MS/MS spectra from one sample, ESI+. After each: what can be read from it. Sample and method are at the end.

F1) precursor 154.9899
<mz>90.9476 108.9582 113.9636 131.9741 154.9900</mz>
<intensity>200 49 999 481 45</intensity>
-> Likely inorganic or metal-containing ion. Retention 4.2 min.

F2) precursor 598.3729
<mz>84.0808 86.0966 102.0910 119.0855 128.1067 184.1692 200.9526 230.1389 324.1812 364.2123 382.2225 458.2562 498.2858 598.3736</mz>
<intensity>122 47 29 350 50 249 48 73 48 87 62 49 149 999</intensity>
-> Candidate ion formulas, none certain: C35H52NO7+ (91% of fragment height). Assuming C35H52NO7+: assigned ions: 498.2858 C29H40NO6+, 382.2225 C20H32NO6+, 364.2123 C20H30NO5+, 324.1812 C17H26NO5+, 230.1389 C11H20NO4+, 184.1692 C11H22NO+, 128.1067 C7H14NO+, 119.0855 C9H11+, 102.0910 C5H12NO+, 86.0966 C5H12N+, 84.0808 C5H10N+. Retention 4.2 min.

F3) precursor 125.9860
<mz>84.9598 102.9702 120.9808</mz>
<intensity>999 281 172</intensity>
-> Probably not a sample metabolite as such: calcium adduct ion, CaC3H4NO2+. Retention 3.6 min.

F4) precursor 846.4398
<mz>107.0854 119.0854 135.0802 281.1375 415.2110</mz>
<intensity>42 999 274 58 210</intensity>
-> Best ion formula, uncertain: C48H64NO12+. Another ion of the same compound would help confirm this. Retention 4.5 min.
Assigned peaks: 415.2110 = C24H31O6+ | 281.1375 = C15H21O5+ | 135.0802 = C9H11O+ | 119.0854 = C9H11+ | 107.0854 = C8H11+

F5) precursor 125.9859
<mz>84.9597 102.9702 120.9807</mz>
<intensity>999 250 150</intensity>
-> Probably not a sample metabolite as such: calcium adduct ion, CaC3H4NO2+. Retention 4.3 min.

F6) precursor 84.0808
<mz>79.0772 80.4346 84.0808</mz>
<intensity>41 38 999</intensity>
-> Best ion formula, uncertain: C5H10N+. This scan alone may not settle the call. Retention 3.6 min.

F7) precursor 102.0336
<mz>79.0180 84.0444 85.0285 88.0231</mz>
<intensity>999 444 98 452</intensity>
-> Best ion formula, uncertain: C7H4N+. Another ion of the same compound would help confirm this. Much of the strong signal is not assigned to this ion. Retention 3.9 min.

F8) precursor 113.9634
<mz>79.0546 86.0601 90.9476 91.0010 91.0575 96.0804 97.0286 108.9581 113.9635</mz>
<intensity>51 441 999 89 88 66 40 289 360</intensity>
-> Unassigned. Retention 4.3 min.

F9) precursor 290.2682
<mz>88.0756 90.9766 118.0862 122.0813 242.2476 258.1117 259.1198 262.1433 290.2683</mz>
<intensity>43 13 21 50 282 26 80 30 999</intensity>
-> Ion C16H36NO3+, likely [M+H]+ of C16H35NO3; structure open. Likely class: Organonitrogen compounds. Retention 4.1 min.
Ranked candidates for C16H35NO3 [M+H]+: N,N-bis(2-hydroxyethyl)dodecan-1-amine oxide, CCCCCCCCCCCC[N+]([O-])(CCO)CCO, p=0.46 | none of these, p=0.54
Assigned peaks: 290.2683 = C16H36NO3+ precursor | 242.2476 = C15H32NO+ (loss of CH4O2) | 122.0813 = C4H12NO3+ (loss of C12H24) | 118.0862 = C5H12NO2+ (loss of C11H24O) | 88.0756 = C4H10NO+

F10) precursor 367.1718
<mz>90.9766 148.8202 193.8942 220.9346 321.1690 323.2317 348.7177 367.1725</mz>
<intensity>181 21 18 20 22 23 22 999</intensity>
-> Best ion formula, uncertain: C17H28NaO7+. Another ion of the same compound would help confirm this. Retention 4.1 min.

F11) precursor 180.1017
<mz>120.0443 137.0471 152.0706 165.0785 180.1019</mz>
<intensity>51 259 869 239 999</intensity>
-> [M+H]+ of C10H13NO2; best candidate, uncertain: ethyl 4-(methylamino)benzoate, CCOC(=O)c1ccc(NC)cc1. Likely class: Benzene and substituted derivatives. Retention 3.6 min.
Ranked candidates for C10H13NO2 [M+H]+: ethyl 4-(methylamino)benzoate, CCOC(=O)c1ccc(NC)cc1, p=0.54 | none of these, p=0.46
Assigned peaks: 180.1019 = C10H14NO2+ precursor | 165.0785 = C9H11NO2+• | 152.0706 = C8H10NO2+ (loss of C2H4) | 137.0471 = C7H7NO2+• | 120.0443 = C7H6NO+ (loss of C3H8O)

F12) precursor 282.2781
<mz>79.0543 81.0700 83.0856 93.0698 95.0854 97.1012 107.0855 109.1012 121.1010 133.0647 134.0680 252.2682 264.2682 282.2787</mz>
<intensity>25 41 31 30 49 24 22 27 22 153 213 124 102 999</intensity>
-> Best ion formula, uncertain: C18H36NO+. Retention 4.7 min.
Assigned peaks: 282.2787 = C18H36NO+ precursor | 264.2682 = C18H34N+ (loss of H2O) | 252.2682 = C17H34N+ (loss of CH2O) | 121.1010 = C9H13+ (loss of C9H23NO) | 109.1012 = C8H13+ (loss of C10H23NO) | 107.0855 = C8H11+ (loss of C10H25NO) | 97.1012 = C7H13+ (loss of C11H23NO) | 95.0854 = C7H11+ (loss of C11H25NO) | 93.0698 = C7H9+ (loss of C11H27NO) | 83.0856 = C6H11+ (loss of C12H25NO) | 81.0700 = C6H9+ | 79.0543 = C6H7+

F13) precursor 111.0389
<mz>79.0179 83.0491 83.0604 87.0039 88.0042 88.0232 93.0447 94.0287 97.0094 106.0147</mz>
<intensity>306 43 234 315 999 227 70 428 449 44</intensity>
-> No annotation. Retention 3.9 min.

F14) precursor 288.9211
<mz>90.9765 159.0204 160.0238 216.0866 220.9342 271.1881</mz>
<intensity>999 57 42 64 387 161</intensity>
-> Likely inorganic or metal-containing ion. Retention 3.7 min.

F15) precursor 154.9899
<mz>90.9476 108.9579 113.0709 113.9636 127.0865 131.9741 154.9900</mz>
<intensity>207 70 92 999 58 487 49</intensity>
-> Likely inorganic or metal-containing ion. Retention 3.8 min.

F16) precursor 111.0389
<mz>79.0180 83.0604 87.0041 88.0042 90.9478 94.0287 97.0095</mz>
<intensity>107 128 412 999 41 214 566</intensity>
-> Unknown. Retention 4.6 min.

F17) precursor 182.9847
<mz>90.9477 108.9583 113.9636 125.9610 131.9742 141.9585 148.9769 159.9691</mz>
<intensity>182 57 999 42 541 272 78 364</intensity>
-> Probably not a sample metabolite as such: iron adduct ion, FeC5H7N2O2+. Retention 4.0 min.

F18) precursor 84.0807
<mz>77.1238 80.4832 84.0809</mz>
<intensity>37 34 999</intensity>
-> The ion is C5H10N+. May be an in-source fragment. Retention 4.0 min.

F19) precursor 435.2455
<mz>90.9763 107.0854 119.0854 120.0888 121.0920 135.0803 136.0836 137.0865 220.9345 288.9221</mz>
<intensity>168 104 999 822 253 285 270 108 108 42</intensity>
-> Fragments with one fitting formula: 135.0803 C9H11O+, 119.0854 C9H11+, 107.0854 C8H11+. Retention 4.5 min.

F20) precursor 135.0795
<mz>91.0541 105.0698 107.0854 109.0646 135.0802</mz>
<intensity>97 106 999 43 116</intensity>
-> Ion C9H11O+, likely [M+H]+ of C9H10O; structure open. Likely class: Benzene and substituted derivatives. Retention 4.5 min.
Ranked candidates for C9H10O [M+H]+: 3,4-Dimethylbenzaldehyde, Cc1ccc(C=O)cc1C, p=0.15 | 2,4-Dimethylbenzaldehyde, Cc1ccc(C=O)c(C)c1, p=0.07 | 3,5-Dimethylbenzaldehyde, Cc1cc(C)cc(C=O)c1, p=0.04 | none of these, p=0.74
Assigned peaks: 135.0802 = C9H11O+ precursor | 109.0646 = C7H9O+ (loss of C2H2) | 107.0854 = C8H11+ (loss of CO) | 105.0698 = C8H9+ (loss of CH2O) | 91.0541 = C7H7+ (loss of C2H4O)

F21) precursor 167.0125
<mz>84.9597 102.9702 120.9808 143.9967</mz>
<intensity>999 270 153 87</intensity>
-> Likely inorganic or metal-containing ion. Retention 4.3 min.

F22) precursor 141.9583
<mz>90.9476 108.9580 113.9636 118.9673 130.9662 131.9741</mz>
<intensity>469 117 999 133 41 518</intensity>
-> Likely inorganic or metal-containing ion. Retention 4.2 min.

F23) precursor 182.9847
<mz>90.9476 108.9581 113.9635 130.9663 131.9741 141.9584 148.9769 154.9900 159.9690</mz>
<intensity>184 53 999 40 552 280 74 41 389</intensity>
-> Probably not a sample metabolite as such: iron adduct ion, FeC5H7N2O2+. Retention 4.4 min.

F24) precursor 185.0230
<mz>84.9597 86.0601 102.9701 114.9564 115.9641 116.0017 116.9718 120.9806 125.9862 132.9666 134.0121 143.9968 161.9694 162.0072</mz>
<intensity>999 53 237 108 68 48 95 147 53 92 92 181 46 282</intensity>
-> Probably not a sample metabolite as such: calcium adduct ion, CaC5H9N2O3+. Retention 3.7 min.

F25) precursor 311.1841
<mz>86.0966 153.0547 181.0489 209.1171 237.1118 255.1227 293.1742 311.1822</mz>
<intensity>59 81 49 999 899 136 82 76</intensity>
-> Ion C17H27O5+, likely [M+H]+ of C17H26O5; structure open. Retention 4.2 min.
Assigned peaks: 311.1822 = C17H27O5+ precursor | 293.1742 = C17H25O4+ (loss of H2O) | 255.1227 = C13H19O5+ (loss of C4H8) | 237.1118 = C13H17O4+ (loss of C4H10O) | 209.1171 = C12H17O3+ (loss of C5H10O2) | 181.0489 = C9H9O4+ (loss of C8H18O) | 153.0547 = C8H9O3+ (loss of C9H18O2)

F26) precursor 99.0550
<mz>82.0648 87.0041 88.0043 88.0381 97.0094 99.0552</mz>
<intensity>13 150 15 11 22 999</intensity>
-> The ion is C4H7N2O+. This scan alone may not settle the call. Retention 4.1 min.

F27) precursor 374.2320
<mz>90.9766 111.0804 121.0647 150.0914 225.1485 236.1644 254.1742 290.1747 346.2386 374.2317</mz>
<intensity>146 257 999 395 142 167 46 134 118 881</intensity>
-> Ion C22H32NO4+, likely [M+H]+ of C22H31NO4; structure open. Retention 4.4 min.
Assigned peaks: 374.2317 = C22H32NO4+ precursor | 346.2386 = C21H32NO3+ (loss of CO) | 290.1747 = C17H24NO3+ (loss of C5H8O) | 254.1742 = C14H24NO3+ (loss of C8H8O) | 236.1644 = C14H22NO2+ (loss of C8H10O2) | 225.1485 = C13H21O3+ (loss of C9H11NO) | 150.0914 = C9H12NO+ | 121.0647 = C8H9O+ | 111.0804 = C7H11O+

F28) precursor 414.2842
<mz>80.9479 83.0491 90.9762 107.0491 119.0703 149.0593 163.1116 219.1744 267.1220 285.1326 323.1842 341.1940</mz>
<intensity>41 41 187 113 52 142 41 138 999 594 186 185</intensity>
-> The ion is C22H40NO6+. Much of the strong signal is not assigned to this ion. Retention 4.3 min.

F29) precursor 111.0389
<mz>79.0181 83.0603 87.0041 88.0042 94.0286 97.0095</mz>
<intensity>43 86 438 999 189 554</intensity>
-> No annotation. Retention 4.2 min.

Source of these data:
Sample origin: Homo sapiens
Instrument: Q Exactive
Preparation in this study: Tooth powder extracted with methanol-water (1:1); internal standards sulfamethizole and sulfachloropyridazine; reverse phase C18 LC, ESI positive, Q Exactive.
Extract: methanol-water (1:1)
Method: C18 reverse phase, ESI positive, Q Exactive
Clinical group: no disease reported
Material: tooth powder
Dataset: phase2 1000 teeth
